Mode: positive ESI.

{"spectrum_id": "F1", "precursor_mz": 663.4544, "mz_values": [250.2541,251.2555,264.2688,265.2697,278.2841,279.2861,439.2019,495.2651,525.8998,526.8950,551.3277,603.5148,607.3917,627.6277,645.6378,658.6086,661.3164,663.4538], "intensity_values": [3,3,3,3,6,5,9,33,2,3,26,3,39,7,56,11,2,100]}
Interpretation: Ion formula C42H64O4P+; adduct and structure open. Likely class: Organic phosphoric acids and derivatives. Elutes at 522 s.
Peaks:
  439.2019: C26H32O4P+
  495.2651: C30H40O4P+
  551.3277: C34H48O4P+
  607.3917: C38H56O4P+ loss of C4H8
  663.4538: C42H64O4P+ (precursor)

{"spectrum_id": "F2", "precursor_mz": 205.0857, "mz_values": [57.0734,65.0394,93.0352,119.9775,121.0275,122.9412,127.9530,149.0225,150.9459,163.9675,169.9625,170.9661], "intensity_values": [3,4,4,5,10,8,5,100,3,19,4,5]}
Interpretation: [M+H-H2O]+ of C12H14O4; probably Monobutyl phthalate, CCCCOC(=O)c1ccccc1C(=O)O or a near isomer. Likely class: Benzene and substituted derivatives. Elutes at 523 s.
Candidates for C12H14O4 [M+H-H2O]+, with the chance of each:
  Monobutyl phthalate, CCCCOC(=O)c1ccccc1C(=O)O (40%)
  none of these (60%)
Peaks:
  121.0275: C7H5O2+ loss of C5H8O
  149.0225: C8H5O3+ loss of C4H8

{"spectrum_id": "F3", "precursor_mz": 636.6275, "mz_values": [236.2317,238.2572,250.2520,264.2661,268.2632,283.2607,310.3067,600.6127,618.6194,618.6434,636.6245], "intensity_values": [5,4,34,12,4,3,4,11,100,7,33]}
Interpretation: Tentatively the lipid Cer 41:1;O2 (C41H81NO3, [M+H]+). Elutes at 524 s.
Peaks:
  250.2520: C17H32N+
  268.2632: C17H34NO+
  618.6194: C41H80NO2+ loss of H2O
  636.6245: C41H82NO3+ (precursor)

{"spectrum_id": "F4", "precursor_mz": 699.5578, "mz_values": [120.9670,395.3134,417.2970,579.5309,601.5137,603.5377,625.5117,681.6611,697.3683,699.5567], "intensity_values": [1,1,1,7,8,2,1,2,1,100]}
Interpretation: Best ion formula, uncertain: C42H76NaO6+. Elutes at 524 s.
Peaks:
  603.5377: C39H71O4+ loss of C3H5NaO2
  625.5117: C39H70NaO4+ loss of C3H6O2
  699.5567: C42H76NaO6+ (precursor)

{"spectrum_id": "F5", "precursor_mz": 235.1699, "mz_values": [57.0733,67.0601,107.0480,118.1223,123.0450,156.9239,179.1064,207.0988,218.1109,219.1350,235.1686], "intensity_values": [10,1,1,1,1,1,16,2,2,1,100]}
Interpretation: Best ion formula, uncertain: C15H23O2+. The call may need more than this one scan. Elutes at 526 s.
Candidates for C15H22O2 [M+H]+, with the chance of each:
  3,5-Ditert-butyl-4-hydroxybenzaldehyde, CC(C)(C)c1cc(C=O)cc(C(C)(C)C)c1O (48%)
  3,5-Di-tert-butylsalicylaldehyde, CC(C)(C)c1cc(C=O)c(O)c(C(C)(C)C)c1 (3%)
  none of these (49%)
Peaks:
  107.0480: C7H7O+
  123.0450: C7H7O2+
  179.1064: C11H15O2+ loss of C4H8
  235.1686: C15H23O2+ (precursor)

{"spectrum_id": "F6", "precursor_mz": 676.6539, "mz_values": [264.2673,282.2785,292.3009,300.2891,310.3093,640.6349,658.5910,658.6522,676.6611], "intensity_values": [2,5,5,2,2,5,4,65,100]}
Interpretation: Tentatively the lipid Cer 44:2;O2 (C44H85NO3, [M+H]+). Elutes at 527 s.
Peaks:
  282.2785: C18H36NO+
  292.3009: C20H38N+
  640.6349: C44H82NO+ loss of 2 H2O
  658.6522: C44H84NO2+ loss of H2O
  676.6611: C44H86NO3+ (precursor)

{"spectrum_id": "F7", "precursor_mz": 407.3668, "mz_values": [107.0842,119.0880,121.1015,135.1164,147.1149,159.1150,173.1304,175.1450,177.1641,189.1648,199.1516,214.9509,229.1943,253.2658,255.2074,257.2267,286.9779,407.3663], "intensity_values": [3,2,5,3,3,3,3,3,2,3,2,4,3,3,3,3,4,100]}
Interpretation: Small ions: 135.1164 C10H15+, 121.1015 C9H13+. Elutes at 529 s.

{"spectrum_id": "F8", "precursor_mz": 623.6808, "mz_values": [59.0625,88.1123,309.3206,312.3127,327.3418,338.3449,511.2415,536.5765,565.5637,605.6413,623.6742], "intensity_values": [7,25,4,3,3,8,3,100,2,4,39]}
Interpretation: Small ions: 88.1123 C5H14N+. Ranked ion formulas (unconfirmed): C41H87N2O+, score 0.35. Elutes at 532 s.

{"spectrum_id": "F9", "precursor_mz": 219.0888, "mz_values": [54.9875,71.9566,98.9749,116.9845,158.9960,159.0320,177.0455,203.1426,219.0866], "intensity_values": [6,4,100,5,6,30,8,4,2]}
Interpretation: Likely metal adduct ion. Elutes at 534 s.

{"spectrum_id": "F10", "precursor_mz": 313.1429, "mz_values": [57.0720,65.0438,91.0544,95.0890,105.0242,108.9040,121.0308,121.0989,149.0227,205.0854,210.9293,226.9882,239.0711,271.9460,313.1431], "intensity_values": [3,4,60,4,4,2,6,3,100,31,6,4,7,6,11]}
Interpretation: [M+H]+ of C19H20O4; probably Benzyl butyl phthalate, CCCCOC(=O)c1ccccc1C(=O)OCc1ccccc1 or a near isomer. Likely class: Benzene and substituted derivatives. Elutes at 536 s.
Candidates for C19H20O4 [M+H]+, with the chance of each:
  Benzyl butyl phthalate, CCCCOC(=O)c1ccccc1C(=O)OCc1ccccc1 (44%)
  none of these (56%)
Peaks:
  91.0544: C7H7+
  149.0227: C8H5O3+
  205.0854: C12H13O3+
  239.0711: C15H11O3+ loss of C4H10O
  313.1431: C19H21O4+ (precursor)

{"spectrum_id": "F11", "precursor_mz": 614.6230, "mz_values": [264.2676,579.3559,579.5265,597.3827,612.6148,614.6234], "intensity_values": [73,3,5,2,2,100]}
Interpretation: Best ion formula, uncertain: C42H80NO+. This ion alone may not settle the call. Elutes at 537 s.
Peaks:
  264.2676: C18H34N+
  614.6234: C42H80NO+ (precursor)

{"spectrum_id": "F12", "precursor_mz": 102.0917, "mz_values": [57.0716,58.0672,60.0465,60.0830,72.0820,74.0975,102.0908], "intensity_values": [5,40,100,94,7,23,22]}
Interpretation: Best ion formula, uncertain: C5H12NO+. Elutes at 539 s.

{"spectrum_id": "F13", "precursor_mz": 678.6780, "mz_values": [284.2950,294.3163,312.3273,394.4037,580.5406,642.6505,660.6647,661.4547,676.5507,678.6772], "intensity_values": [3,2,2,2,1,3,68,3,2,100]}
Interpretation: Tentatively the lipid Cer 44:1;O2 (C44H87NO3, [M+H]+). Elutes at 545 s.
Peaks:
  284.2950: C18H38NO+
  660.6647: C44H86NO2+ loss of H2O
  678.6772: C44H88NO3+ (precursor)

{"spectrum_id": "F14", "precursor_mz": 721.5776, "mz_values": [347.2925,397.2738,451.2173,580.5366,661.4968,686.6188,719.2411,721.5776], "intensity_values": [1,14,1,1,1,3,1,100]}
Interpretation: [M+Na]+ of C45H78O5; a weak lead is CCCCCCCCCC=CCCCCCCCCCC(=O)OC1CCC2(C)C(CCC3C2CC(O)C2(C)C(C(C)CCC(=O)O)CCC32)C1 or something close to it. Elutes at 545 s.
Candidates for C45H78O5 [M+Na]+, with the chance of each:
  CCCCCCCCCC=CCCCCCCCCCC(=O)OC1CCC2(C)C(CCC3C2CC(O)C2(C)C(C(C)CCC(=O)O)CCC32)C1 (65%)
  none of these (35%)

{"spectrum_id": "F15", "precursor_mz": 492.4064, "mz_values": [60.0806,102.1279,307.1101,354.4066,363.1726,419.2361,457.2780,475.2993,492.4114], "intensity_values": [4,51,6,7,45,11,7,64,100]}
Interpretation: Small ions: 102.1279 C6H16N+, 60.0806 C3H10N+. Elutes at 552 s.

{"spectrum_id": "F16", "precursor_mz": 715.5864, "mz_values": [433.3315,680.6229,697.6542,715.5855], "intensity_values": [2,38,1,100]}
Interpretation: Ion formula C43H80NaO6+; adduct and structure open. This ion alone may not settle the call. Elutes at 553 s.

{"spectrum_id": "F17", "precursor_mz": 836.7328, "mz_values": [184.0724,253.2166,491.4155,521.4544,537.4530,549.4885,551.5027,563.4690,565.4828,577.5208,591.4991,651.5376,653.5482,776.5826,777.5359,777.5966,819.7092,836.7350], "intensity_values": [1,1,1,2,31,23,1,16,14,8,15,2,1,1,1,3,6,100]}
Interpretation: Ion C51H98NO7+, likely [M+NH4]+ of C51H94O7; structure open. Likely class: Glycerolipids. Elutes at 554 s.
Peaks:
  521.4544: C33H61O4+
  537.4530: C33H61O5+
  549.4885: C35H65O4+
  563.4690: C35H63O5+
  565.4828: C35H65O5+
  577.5208: C37H69O4+
  591.4991: C37H67O5+
  819.7092: C51H95O7+ loss of NH3
  836.7350: C51H98NO7+ (precursor)

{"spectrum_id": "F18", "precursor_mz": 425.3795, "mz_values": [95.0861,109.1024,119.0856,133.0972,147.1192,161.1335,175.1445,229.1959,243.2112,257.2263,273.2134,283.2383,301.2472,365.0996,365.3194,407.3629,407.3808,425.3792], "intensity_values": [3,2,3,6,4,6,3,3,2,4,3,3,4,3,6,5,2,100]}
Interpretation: Ion formula C30H49O+; adduct and structure open. Elutes at 554 s.

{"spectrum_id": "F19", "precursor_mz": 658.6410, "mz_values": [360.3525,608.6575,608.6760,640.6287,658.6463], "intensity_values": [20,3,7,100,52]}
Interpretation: Likely inorganic or metal-containing ion. Elutes at 557 s.

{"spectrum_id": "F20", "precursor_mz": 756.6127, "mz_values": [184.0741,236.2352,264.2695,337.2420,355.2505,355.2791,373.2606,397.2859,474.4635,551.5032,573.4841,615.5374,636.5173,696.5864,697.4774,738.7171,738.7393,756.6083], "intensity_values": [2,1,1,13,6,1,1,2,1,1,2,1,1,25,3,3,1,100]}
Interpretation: Best ion formula, uncertain: C47H82NO6+. A better scan would help confirm this. Elutes at 558 s.
Peaks:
  184.0741: C12H10NO+
  264.2695: C18H34N+
  337.2420: C23H31NO+•
  355.2505: C23H33NO2+•
  397.2859: C30H37+
  573.4841: C37H65O4+
  615.5374: C40H71O4+
  696.5864: C45H78NO4+ loss of C2H4O2
  756.6083: C47H82NO6+ (precursor)

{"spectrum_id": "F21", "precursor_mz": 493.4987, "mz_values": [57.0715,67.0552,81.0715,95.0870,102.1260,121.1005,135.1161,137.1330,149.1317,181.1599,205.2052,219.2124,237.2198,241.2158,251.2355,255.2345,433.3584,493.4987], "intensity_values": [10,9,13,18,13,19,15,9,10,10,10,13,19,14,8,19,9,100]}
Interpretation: Small ions: 149.1317 C11H17+, 137.1330 C10H17+, 135.1161 C10H15+, 121.1005 C9H13+, 67.0552 C5H7+. Elutes at 567 s.

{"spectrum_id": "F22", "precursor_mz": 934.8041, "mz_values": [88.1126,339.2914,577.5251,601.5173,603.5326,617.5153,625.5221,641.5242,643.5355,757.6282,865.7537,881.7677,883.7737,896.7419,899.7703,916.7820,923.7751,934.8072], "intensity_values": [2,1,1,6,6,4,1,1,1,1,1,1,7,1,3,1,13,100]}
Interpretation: Best ion formula, uncertain: C57H108NO8+. Likely class: Glycerolipids. Elutes at 568 s.
Peaks:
  601.5173: C39H69O4+
  603.5326: C39H71O4+
  617.5153: C39H69O5+
  865.7537: C53H101O8+ loss of C4H7N
  899.7703: C57H103O7+ loss of H2O + NH3
  934.8072: C57H108NO8+ (precursor)

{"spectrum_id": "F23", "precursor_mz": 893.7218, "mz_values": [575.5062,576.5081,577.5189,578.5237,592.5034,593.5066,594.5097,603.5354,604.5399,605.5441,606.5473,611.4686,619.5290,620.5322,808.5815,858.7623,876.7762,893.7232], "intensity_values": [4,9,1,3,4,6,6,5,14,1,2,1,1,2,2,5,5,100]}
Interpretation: Best ion formula, uncertain: C55H98NaO7+. Elutes at 571 s.
Peaks:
  575.5062: C37H67O4+
  593.5066: C35H70NaO5+
  611.4686: C39H63O5+
  893.7232: C55H98NaO7+ (precursor)

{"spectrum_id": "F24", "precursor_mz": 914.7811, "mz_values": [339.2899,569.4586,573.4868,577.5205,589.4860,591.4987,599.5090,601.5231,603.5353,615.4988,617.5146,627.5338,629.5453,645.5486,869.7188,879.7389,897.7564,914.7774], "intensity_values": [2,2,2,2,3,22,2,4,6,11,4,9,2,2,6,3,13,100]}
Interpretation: Best ion formula, uncertain: C57H104NO7+. Elutes at 574 s.
Peaks:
  339.2899: C21H39O3+
  569.4586: C37H61O4+
  573.4868: C37H65O4+
  577.5205: C37H69O4+
  589.4860: C37H65O5+
  591.4987: C37H67O5+
  603.5353: C39H71O4+
  615.4988: C39H67O5+
  617.5146: C39H69O5+
  627.5338: C41H71O4+
  629.5453: C41H73O4+
  645.5486: C41H73O5+
  869.7188: C55H97O7+ loss of C2H7N
  879.7389: C57H99O6+ loss of H2O + NH3
  897.7564: C57H101O7+ loss of NH3
  914.7774: C57H104NO7+ (precursor)

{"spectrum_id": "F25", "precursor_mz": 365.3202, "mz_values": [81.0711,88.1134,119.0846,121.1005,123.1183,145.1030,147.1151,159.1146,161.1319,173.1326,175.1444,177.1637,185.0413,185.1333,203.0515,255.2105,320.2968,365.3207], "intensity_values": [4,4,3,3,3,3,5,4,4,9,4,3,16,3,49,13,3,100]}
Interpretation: Best ion formula, uncertain: C27H41+. This ion alone may not settle the call. Elutes at 574 s.

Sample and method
Species: Homo sapiens
Run details: dose: 200 uM; method: QTOF positive mode; genotype: GCKR P446L variant overexpression; strain: Huh7 Lok cell line; treatment: oleic acid; time: 24 h; medium: delipidated serum DMEM; material: cells
Data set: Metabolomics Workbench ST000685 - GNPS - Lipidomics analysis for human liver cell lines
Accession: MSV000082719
